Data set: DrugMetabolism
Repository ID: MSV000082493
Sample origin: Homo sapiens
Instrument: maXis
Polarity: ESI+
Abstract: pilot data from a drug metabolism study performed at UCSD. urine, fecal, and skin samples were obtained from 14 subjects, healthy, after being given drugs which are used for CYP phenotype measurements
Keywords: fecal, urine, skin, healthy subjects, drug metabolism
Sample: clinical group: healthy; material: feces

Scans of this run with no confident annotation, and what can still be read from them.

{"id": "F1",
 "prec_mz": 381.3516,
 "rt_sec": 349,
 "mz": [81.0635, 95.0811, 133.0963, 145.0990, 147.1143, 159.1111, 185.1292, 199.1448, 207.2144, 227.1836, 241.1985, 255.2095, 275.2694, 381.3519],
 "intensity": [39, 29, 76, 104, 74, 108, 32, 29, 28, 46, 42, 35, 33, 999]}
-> Ion formula probably C28H45+. This scan alone may not settle the call.

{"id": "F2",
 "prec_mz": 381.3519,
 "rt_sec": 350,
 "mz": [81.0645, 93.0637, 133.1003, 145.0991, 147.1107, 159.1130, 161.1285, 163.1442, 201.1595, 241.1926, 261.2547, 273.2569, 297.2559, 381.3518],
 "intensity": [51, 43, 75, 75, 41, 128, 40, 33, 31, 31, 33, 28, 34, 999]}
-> Ion formula probably C28H45+.

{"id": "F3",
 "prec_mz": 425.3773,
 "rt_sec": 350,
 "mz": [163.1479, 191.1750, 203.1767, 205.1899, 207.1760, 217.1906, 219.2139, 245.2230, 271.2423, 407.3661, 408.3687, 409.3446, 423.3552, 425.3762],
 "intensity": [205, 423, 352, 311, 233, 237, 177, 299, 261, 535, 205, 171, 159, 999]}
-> Composition C30H49O+; not identified further.

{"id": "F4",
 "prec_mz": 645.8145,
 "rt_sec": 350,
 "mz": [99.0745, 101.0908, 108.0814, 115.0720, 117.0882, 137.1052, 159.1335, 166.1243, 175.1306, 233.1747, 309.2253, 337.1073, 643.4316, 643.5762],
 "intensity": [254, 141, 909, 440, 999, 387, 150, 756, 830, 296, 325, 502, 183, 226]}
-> Small ions: 108.0814 C7H10N+.

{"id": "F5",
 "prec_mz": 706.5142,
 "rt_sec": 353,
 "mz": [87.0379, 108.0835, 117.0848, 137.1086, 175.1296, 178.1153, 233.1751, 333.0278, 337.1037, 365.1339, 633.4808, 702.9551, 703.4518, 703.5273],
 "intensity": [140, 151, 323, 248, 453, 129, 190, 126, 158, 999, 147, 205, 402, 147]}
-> Ion formula probably C41H73NO6P+. Another ion of the same compound would help confirm this.

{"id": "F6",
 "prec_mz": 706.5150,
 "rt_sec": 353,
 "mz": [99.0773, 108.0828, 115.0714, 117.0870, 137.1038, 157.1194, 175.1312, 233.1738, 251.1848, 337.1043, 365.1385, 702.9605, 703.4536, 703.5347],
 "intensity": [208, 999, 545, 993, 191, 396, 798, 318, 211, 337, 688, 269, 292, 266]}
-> Ion formula probably C41H73NO6P+. Another ion of the same compound would help confirm this. Some main peaks are unassigned, so the spectrum may be mixed.

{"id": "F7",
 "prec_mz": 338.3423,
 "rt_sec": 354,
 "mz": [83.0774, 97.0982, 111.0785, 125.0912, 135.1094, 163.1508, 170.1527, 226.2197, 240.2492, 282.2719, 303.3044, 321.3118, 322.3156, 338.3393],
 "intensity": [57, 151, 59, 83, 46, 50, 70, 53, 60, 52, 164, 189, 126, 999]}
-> Probably FA 22:1 amide, C22H43NO, as [M+H]+.

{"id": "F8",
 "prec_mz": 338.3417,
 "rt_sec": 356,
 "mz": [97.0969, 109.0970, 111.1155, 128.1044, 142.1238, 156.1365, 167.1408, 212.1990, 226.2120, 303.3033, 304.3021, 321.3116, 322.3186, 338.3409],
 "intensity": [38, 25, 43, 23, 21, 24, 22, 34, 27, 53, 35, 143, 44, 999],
 "assignment": ["", "", "C8H15+", "", "", "C9H18NO+", "C11H19O+", "C13H26NO+", "", "C22H39+ loss of H2O + NH3", "", "C22H41O+ loss of NH3", "", "precursor"]}
-> A weak lead: FA 22:1 amide, C22H43NO, [M+H]+. This scan alone may not settle the call. Confidence 0.55.

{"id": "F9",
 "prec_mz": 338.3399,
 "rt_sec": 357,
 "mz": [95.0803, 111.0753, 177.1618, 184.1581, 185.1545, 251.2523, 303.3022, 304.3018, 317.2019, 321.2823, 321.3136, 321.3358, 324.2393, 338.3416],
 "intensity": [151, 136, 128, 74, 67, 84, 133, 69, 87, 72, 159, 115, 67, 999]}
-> Composition C22H44NO+; not identified further. This scan alone may not settle the call.

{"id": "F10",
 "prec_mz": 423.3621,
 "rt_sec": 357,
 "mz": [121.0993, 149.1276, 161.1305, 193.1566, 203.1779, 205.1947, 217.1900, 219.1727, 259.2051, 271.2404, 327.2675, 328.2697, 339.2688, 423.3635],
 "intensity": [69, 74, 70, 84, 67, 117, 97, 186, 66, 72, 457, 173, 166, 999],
 "assignment": ["C9H13+", "", "C12H17+", "C13H21O+", "C15H23+", "C15H25+", "", "C15H23O+", "C18H27O+", "C20H31+", "C23H35O+ loss of C7H12", "", "C24H35O+ loss of C6H12", "precursor"]}
-> Likely formula C30H46O ([M+H]+, ion C30H47O+). Confidence 0.82.

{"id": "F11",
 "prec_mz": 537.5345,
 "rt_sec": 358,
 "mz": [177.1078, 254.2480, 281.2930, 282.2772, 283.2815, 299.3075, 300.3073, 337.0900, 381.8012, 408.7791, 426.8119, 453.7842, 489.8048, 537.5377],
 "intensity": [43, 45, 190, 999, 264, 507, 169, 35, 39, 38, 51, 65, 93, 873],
 "assignment": ["", "C16H32NO+", "C18H37N2+", "C18H36NO+", "", "C18H39N2O+", "", "", "", "", "", "", "", "precursor"]}
-> Tentatively N-[2-(hexadecanoylamino)ethyl]hexadecanamide, CCCCCCCCCCCCCCCC(=O)NCCNC(=O)CCCCCCCCCCCCCCC or a related isomer (C34H68N2O2, [M+H]+). This scan alone may not settle the call. Confidence 0.62.
Structure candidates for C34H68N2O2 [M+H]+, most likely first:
  N-[2-(hexadecanoylamino)ethyl]hexadecanamide, CCCCCCCCCCCCCCCC(=O)NCCNC(=O)CCCCCCCCCCCCCCC (0.62)
  not listed (0.38)

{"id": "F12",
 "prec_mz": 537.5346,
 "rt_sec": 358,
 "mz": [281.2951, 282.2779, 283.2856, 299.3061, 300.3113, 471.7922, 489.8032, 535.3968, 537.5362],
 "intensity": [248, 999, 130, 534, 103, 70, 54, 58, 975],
 "assignment": ["C18H37N2+", "C18H36NO+", "", "C18H39N2O+", "", "", "", "", "precursor"]}
-> Tentatively N-[2-(hexadecanoylamino)ethyl]hexadecanamide, CCCCCCCCCCCCCCCC(=O)NCCNC(=O)CCCCCCCCCCCCCCC or a related isomer (C34H68N2O2, [M+H]+). Likely class: Fatty Acyls. Confidence 0.65.
Structure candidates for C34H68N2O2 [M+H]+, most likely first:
  N-[2-(hexadecanoylamino)ethyl]hexadecanamide, CCCCCCCCCCCCCCCC(=O)NCCNC(=O)CCCCCCCCCCCCCCC (0.65)
  not listed (0.35)

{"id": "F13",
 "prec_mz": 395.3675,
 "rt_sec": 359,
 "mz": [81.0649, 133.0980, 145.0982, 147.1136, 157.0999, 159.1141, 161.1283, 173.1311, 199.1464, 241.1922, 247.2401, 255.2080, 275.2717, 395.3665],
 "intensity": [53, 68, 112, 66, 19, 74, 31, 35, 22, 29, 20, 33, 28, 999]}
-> Ion formula probably C29H47+. This scan alone may not settle the call.

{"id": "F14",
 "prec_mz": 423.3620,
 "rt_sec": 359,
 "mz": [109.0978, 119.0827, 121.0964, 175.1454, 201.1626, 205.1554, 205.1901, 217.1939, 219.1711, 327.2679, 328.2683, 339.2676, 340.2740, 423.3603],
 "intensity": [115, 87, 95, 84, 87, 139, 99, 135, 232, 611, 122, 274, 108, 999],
 "assignment": ["", "", "", "", "C15H21+", "", "", "C16H25+", "C15H23O+", "C23H35O+ loss of C7H12", "", "C24H35O+ loss of C6H12", "", "precursor"]}
-> Likely formula C30H46O ([M+H]+, ion C30H47O+). Confidence 0.83.

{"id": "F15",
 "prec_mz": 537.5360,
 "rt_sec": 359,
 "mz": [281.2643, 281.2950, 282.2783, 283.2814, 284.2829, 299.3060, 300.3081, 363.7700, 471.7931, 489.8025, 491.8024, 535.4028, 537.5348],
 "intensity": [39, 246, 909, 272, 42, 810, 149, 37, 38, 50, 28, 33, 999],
 "assignment": ["", "C18H37N2+", "C18H36NO+", "", "", "C18H39N2O+", "", "", "", "", "", "", "precursor"]}
-> Tentatively N-[2-(hexadecanoylamino)ethyl]hexadecanamide, CCCCCCCCCCCCCCCC(=O)NCCNC(=O)CCCCCCCCCCCCCCC or a related isomer (C34H68N2O2, [M+H]+). Confidence 0.62.
Structure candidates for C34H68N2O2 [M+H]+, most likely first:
  N-[2-(hexadecanoylamino)ethyl]hexadecanamide, CCCCCCCCCCCCCCCC(=O)NCCNC(=O)CCCCCCCCCCCCCCC (0.62)
  not listed (0.38)

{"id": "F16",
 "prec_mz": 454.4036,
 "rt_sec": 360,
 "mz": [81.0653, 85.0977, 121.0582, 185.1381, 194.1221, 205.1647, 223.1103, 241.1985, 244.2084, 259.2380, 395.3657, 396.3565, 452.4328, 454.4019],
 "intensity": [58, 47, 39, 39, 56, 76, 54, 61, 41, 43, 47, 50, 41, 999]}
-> Ion formula probably C31H52NO+. Another ion of the same compound would help confirm this.

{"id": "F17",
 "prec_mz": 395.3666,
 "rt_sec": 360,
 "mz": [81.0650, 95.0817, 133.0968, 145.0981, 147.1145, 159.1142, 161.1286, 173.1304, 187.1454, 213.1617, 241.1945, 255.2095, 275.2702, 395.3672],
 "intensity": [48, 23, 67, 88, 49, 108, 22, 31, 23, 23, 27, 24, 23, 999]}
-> Ion formula probably C29H47+. This scan alone may not settle the call.

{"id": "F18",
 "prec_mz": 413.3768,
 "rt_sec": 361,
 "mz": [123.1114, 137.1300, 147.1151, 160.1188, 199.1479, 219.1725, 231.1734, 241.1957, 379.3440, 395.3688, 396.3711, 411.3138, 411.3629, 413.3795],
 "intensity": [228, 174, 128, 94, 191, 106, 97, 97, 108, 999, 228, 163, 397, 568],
 "assignment": ["", "", "C11H15+", "", "C15H19+", "C15H23O+", "C16H23O+", "C18H25+", "", "C29H47+ loss of H2O", "", "", "", "precursor"]}
-> Ion formula probably C29H49O+. Confidence 0.84.
Structure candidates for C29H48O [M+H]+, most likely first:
  4,4-dimethyl-8,14-cholestadien-3beta-ol, CC(C)CCCC(C)C1CC=C2C3=C(CCC21C)C1(C)CCC(O)C(C)(C)C1CC3 (0.08)
  CC(C)CCCC(C)C1CCC2(C)C3=CCC4C(C)C(O)CCC4(C)C3=CCC12C (0.06)
  CC(C)CCCC(C)C1CCC2C3=CCC4C(C)(CCC(O)C4(C)C)C3=CCC21C (0.05)
  not listed (0.81)

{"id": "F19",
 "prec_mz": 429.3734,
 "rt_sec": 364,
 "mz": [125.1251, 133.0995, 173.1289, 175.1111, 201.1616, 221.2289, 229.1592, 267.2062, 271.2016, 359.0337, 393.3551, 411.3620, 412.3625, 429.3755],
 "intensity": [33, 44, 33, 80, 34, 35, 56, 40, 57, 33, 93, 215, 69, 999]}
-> Ion formula probably C29H49O2+.

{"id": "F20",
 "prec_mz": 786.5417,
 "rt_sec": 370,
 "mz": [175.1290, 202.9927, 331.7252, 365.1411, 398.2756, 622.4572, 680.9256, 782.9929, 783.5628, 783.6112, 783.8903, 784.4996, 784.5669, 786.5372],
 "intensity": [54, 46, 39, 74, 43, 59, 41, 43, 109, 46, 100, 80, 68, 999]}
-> Ion formula probably C46H77NO7P+. Another ion of the same compound would help confirm this.

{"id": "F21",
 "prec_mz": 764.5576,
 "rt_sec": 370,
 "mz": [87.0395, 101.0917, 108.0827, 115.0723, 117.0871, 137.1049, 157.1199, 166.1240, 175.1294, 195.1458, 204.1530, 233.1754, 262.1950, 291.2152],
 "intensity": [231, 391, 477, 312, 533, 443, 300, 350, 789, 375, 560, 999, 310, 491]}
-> Ion formula probably C42H79NNaO9+. Another ion of the same compound would help confirm this. Some main peaks are unassigned, so the spectrum may be mixed.

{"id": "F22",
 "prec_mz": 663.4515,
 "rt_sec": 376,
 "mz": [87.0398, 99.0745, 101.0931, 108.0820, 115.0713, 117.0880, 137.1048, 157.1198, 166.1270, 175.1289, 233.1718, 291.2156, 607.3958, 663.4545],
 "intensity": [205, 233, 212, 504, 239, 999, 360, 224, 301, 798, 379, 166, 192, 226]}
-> Ion formula probably C42H64O4P+. This scan alone may not settle the call. Some main peaks are unassigned, so the spectrum may be mixed.

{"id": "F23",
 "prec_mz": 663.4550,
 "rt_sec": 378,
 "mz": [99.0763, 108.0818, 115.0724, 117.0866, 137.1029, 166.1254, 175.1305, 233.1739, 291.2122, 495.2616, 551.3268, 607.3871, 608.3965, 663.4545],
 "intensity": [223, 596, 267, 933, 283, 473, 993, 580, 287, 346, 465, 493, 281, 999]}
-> Composition C42H64O4P+; not identified further. This scan alone may not settle the call. Some main peaks are unassigned, so the spectrum may be mixed.

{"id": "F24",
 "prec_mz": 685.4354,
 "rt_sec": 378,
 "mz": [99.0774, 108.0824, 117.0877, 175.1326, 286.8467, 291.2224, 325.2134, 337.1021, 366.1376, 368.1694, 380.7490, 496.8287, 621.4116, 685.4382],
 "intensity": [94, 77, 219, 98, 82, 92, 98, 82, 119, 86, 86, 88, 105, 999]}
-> Composition C42H63NaO4P+; not identified further. Another ion of the same compound would help confirm this.

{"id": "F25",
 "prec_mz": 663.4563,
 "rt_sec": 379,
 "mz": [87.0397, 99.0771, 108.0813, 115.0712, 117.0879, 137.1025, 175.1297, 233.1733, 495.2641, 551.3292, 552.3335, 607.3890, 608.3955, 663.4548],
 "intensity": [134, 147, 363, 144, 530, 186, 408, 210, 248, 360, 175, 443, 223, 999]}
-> Composition C42H64O4P+; not identified further. This scan alone may not settle the call.

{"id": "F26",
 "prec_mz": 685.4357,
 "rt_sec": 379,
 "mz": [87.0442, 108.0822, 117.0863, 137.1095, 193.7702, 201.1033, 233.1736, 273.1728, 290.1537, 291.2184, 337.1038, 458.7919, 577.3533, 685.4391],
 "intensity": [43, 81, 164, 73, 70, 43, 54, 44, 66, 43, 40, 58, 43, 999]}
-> Composition C42H63NaO4P+; not identified further. Another ion of the same compound would help confirm this.

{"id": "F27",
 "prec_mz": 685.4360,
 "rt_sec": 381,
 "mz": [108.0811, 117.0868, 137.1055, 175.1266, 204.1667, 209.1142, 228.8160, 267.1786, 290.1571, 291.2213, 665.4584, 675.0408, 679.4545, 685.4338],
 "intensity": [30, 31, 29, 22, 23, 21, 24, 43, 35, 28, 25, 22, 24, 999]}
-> Composition C42H63NaO4P+; not identified further. Another ion of the same compound would help confirm this.

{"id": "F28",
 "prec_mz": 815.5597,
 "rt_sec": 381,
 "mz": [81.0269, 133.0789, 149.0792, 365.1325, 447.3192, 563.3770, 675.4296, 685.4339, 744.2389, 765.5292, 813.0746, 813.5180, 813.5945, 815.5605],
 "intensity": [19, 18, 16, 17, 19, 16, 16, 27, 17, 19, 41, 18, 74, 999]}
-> Ion formula probably C46H81NaO8P+. Another ion of the same compound would help confirm this.

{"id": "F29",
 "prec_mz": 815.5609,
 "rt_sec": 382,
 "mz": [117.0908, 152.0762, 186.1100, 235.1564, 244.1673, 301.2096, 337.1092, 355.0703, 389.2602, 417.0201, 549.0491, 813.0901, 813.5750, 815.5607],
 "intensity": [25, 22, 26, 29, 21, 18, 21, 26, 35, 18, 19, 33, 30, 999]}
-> Ion formula probably C46H81NaO8P+. Another ion of the same compound would help confirm this.
